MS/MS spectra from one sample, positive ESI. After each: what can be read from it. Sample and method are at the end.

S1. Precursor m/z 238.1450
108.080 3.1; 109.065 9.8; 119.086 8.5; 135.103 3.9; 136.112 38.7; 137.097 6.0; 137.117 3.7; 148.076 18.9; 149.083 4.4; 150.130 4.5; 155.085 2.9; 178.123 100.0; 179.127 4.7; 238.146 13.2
C13H20NO3+; most likely C13H19NO3 as [M+H]+. No structure assigned. Confidence 0.86. Retention time: 296 s.
Fragment ions: m/z 109.065 C7H9O+ loss of C6H11NO2 | m/z 119.086 C9H11+ loss of C4H9NO3 | m/z 136.112 C9H14N+ loss of C4H6O3 | m/z 137.097 C9H13O+ loss of C4H7NO2 | m/z 148.076 C9H10NO+ loss of C4H10O2 | m/z 178.123 C11H16NO+ loss of C2H4O2 | m/z 238.146 precursor

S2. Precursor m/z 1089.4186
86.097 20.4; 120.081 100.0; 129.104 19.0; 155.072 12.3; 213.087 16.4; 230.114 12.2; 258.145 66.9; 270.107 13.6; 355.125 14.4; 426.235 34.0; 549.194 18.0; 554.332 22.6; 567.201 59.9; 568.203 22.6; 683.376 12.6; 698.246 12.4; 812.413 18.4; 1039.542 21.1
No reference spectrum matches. Formula: undetermined. By mass alone: 120.081 C8H10N+, 86.097 C5H12N+. Often a marker: 120.081 (phenylalanine immonium), 86.097 (leucine or isoleucine immonium); isomers are possible. Retention time: 301 s.

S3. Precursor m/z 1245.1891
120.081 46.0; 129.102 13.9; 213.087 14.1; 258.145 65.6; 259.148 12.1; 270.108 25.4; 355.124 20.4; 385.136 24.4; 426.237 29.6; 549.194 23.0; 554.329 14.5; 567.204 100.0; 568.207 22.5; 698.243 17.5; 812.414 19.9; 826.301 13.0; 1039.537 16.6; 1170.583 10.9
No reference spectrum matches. Formula: undetermined. By mass alone: 120.081 C8H10N+. Often a marker: 120.081 (phenylalanine immonium); isomers are possible. Retention time: 301 s.

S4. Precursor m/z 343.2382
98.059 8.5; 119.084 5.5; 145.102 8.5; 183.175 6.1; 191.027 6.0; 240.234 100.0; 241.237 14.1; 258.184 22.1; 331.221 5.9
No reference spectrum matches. Ranked ion formulas (unconfirmed): C21H31N2O2+, score 0.43. By mass alone: 145.102 C11H13+. Retention time: 307 s.

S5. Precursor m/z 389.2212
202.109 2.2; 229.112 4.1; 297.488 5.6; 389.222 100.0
Best ion formula, uncertain: C23H30N2NaO2+. This scan alone may not settle the call. Confidence 0.74. Retention time: 321 s.
Fragment ions: m/z 202.109 C10H15N2NaO+• | m/z 229.112 C14H15NO2+• | m/z 389.222 precursor

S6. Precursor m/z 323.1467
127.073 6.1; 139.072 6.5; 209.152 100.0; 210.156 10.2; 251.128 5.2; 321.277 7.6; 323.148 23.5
Ion formula C15H24NaO6+; adduct and structure open. This scan alone may not settle the call. Confidence 0.90. Retention time: 325 s.
Fragment ions: m/z 127.073 C5H12NaO2+ loss of C10H12O4 | m/z 209.152 C11H22NaO2+ loss of C4H2O4 | m/z 251.128 C14H19O4+ loss of CH5NaO2 | m/z 323.148 precursor

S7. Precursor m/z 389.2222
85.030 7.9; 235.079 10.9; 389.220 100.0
Best ion formula, uncertain: C23H30N2NaO2+. This scan alone may not settle the call. Retention time: 328 s.

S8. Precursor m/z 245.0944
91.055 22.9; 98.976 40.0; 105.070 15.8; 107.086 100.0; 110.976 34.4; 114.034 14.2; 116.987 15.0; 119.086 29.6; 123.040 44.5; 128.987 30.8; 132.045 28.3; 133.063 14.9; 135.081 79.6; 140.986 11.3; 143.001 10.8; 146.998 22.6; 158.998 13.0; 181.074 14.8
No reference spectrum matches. Formula: undetermined. By mass alone: 119.086 C9H11+, 107.086 C8H11+, 105.070 C8H9+, 91.055 C7H7+. Often a marker: 91.055 (benzyl or tropylium); isomers are possible. Retention time: 343 s.

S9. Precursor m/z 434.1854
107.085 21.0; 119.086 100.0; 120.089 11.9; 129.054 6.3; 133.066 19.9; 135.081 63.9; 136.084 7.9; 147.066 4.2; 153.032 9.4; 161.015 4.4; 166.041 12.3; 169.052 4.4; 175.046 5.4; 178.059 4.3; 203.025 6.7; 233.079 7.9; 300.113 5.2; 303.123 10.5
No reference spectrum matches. Formula: undetermined. By mass alone: 119.086 C9H11+, 107.085 C8H11+. Retention time: 345 s.

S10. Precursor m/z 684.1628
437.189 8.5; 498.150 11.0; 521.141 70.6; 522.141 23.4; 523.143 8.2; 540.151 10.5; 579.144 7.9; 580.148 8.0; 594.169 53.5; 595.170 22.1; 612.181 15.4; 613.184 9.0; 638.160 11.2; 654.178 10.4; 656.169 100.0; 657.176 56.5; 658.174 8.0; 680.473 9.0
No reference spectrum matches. Formula: undetermined. Neutral losses: CO to 656.169, CH2O2 to 638.160. Retention time: 350 s.

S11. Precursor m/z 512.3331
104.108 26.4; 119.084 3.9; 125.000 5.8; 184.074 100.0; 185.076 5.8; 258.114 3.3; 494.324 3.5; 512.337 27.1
Tentatively the lipid LPC 16:0;O (C24H50NO8P, [M+H]+). This scan alone may not settle the call. Confidence 0.69. Retention time: 357 s.
Fragment ions: m/z 104.108 C5H14NO+ | m/z 125.000 C2H6O4P+ | m/z 184.074 C5H15NO4P+ | m/z 512.337 precursor

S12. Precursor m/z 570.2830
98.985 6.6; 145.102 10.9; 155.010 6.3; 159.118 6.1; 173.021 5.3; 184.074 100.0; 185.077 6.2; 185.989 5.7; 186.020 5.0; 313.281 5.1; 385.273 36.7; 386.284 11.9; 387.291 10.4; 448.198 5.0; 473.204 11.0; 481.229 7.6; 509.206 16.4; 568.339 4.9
Tentatively the lipid LPS 22:6 (C28H44NO9P, [M+H]+). Confidence 0.60. Retention time: 371 s.
Fragment ions: m/z 98.985 H4O4P+ | m/z 145.102 C11H13+ | m/z 155.010 C3H8O5P+ | m/z 159.118 C12H15+ | m/z 184.074 C5H15NO4P+ | m/z 386.284 C21H41NO3P+ loss of C7H4O6 | m/z 387.291 C25H39O3+ loss of C3H6NO6P

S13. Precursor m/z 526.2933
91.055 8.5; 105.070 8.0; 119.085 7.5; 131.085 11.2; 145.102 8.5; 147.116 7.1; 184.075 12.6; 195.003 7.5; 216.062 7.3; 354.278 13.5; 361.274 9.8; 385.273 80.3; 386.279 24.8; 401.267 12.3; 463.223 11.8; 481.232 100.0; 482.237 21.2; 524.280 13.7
Best ion formula, uncertain: C27H45NO7P+. Retention time: 372 s.

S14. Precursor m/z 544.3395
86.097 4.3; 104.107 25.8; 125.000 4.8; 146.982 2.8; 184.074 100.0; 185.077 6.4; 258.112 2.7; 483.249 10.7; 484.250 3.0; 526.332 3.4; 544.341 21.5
Probably LPC 20:4, C28H50NO7P, as [M+H]+. Confidence 0.88. Retention time: 374 s.
Fragment ions: m/z 86.097 C5H12N+ | m/z 104.107 C5H14NO+ | m/z 125.000 C2H6O4P+ | m/z 184.074 C5H15NO4P+ | m/z 544.341 precursor

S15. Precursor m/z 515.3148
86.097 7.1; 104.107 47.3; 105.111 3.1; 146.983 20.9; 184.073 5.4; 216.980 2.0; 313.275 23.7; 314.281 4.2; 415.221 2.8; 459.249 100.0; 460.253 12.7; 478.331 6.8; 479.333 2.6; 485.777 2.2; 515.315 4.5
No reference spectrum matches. Formula: undetermined. By mass alone: 104.107 C5H14NO+, 86.097 C5H12N+. Often a marker: 104.107 (choline); isomers are possible. Retention time: 385 s.

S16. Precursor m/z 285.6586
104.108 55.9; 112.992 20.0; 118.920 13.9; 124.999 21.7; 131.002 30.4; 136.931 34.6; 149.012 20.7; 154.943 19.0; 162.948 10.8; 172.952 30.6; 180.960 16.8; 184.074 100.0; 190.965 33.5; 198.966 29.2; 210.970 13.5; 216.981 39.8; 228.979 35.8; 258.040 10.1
Reads as inorganic or metal-containing ion. This scan alone may not settle the call. Confidence 0.78. Retention time: 385 s.

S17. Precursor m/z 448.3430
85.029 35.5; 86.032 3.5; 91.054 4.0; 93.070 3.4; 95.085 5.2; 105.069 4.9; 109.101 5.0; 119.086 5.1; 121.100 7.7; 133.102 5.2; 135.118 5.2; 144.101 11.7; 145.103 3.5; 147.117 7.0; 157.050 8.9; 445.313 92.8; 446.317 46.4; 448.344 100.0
Best ion formula, uncertain: C27H46NO4+. Retention time: 394 s.

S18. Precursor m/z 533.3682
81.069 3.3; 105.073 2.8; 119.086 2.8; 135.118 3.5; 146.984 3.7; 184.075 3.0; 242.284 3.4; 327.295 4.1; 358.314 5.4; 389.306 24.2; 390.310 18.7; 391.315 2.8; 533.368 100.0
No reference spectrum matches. Formula: undetermined. By mass alone: 135.118 C10H15+, 119.086 C9H11+, 81.069 C6H9+. Retention time: 397 s.

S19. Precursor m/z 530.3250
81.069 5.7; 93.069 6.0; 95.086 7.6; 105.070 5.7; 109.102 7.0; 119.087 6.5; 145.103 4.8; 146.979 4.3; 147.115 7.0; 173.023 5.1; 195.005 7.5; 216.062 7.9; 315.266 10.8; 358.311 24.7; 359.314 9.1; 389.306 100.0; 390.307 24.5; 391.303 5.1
Probably LPE 22:4, C27H48NO7P, as [M+H]+. Confidence 0.81. Retention time: 398 s.
Fragment ions: m/z 93.069 C7H9+ | m/z 95.086 C7H11+ | m/z 105.070 C8H9+ | m/z 109.102 C8H13+ | m/z 119.087 C9H11+ | m/z 358.311 C24H40NO+ loss of C3H9O6P | m/z 389.306 C25H41O3+ loss of C2H8NO4P

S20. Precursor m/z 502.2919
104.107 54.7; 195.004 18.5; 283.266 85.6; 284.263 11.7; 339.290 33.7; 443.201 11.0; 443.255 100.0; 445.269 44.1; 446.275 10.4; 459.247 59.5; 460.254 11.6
Probably LPE 18:1, C23H46NO7P, as [M+Na]+. Confidence 0.73. Retention time: 398 s.
Fragment ions: m/z 104.107 C5H14NO+ | m/z 195.004 C3H9NaO6P+ | m/z 283.266 C18H35O2+ | m/z 443.255 C21H41NaO6P+ loss of C2H5NO | m/z 445.269 C21H43NaO6P+ loss of C2H3NO

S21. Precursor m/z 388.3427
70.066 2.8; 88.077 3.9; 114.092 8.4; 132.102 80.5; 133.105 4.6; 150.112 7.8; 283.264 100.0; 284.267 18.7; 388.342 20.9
[M+H]+ of C22H45NO4; probably 2-[bis(2-hydroxyethyl)amino]ethyl hexadecanoate, CCCCCCCCCCCCCCCC(=O)OCCN(CCO)CCO or a near isomer. Likely class: Fatty Acyls. Confidence 0.71. Retention time: 401 s.
Fragment ions: m/z 114.092 C6H12NO+ | m/z 132.102 C6H14NO2+ | m/z 150.112 C6H16NO3+ | m/z 283.264 C18H35O2+ loss of C4H11NO2 | m/z 388.342 precursor
Candidates for C22H45NO4 [M+H]+, with the chance of each: 2-[bis(2-hydroxyethyl)amino]ethyl hexadecanoate, CCCCCCCCCCCCCCCC(=O)OCCN(CCO)CCO: 0.71 | other: 0.29

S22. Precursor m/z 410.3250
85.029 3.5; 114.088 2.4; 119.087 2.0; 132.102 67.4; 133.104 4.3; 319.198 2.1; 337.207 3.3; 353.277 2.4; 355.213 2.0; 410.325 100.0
C22H45NNaO4+; most likely C22H45NO4 as [M+Na]+. No structure assigned. Confidence 0.73. Retention time: 401 s.
Fragment ions: m/z 85.029 C4H5O2+ | m/z 132.102 C6H14NO2+ | m/z 410.325 precursor
Candidates for C22H45NO4 [M+Na]+, with the chance of each: 2-[bis(2-hydroxyethyl)amino]ethyl hexadecanoate, CCCCCCCCCCCCCCCC(=O)OCCN(CCO)CCO: 0.46 | other: 0.54

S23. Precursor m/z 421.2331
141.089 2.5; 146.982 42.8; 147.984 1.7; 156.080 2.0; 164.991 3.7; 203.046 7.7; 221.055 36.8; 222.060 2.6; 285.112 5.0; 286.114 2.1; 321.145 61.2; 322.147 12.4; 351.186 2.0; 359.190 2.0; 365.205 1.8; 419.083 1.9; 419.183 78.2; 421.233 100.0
C18H39NaO7P+; most likely C18H39O7P as [M+Na]+. No structure assigned. Likely class: Organic phosphoric acids and derivatives. Confidence 0.92. Retention time: 403 s.
Fragment ions: m/z 146.982 C2H5NaO4P+ | m/z 203.046 C6H13NaO4P+ | m/z 221.055 C6H15NaO5P+ | m/z 285.112 C10H22O7P+ loss of C8H17Na | m/z 321.145 C12H27NaO6P+ loss of C6H12O | m/z 421.233 precursor
Candidates for C18H39O7P [M+Na]+, with the chance of each: Tri(butoxyethyl)phosphate, CCCCOCCOP(=O)(OCCOCCCC)OCCOCCCC: 0.16 | other: 0.84

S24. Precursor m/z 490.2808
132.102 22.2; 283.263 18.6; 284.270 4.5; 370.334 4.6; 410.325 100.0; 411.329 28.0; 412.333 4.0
C22H45NNaO7S+; most likely C22H45NO7S as [M+Na]+. No structure assigned. Confidence 0.83. Retention time: 413 s.
Fragment ions: m/z 132.102 C6H14NO2+ | m/z 283.263 C18H35O2+ | m/z 410.325 C22H45NNaO4+ loss of SO3
Candidates for C22H45NO7S [M+Na]+, with the chance of each: CCCCCCCCCCCCCCCC(=O)OCCN(CCO)CCOS(=O)(=O)O (in silico): 0.20 | other: 0.80

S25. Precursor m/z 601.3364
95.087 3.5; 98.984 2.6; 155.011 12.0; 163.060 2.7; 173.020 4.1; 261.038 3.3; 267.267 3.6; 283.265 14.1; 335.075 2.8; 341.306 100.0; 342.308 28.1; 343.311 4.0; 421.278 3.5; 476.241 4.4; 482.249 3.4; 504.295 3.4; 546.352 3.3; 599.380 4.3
Probably LPI 18:0, C27H53O12P, as [M+H]+. Confidence 0.75. Retention time: 414 s.
Fragment ions: m/z 155.011 C3H8O5P+ | m/z 283.265 C18H35O2+ | m/z 341.306 C21H41O3+

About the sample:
Sample origin: Mus musculus
Instrument: impact
Study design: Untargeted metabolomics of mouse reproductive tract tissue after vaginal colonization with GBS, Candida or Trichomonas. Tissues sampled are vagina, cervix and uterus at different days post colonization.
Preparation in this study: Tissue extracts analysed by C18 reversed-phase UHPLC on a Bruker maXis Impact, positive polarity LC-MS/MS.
Method: C18 RP-UHPLC positive maXis Impact
Material: vagina
Keywords: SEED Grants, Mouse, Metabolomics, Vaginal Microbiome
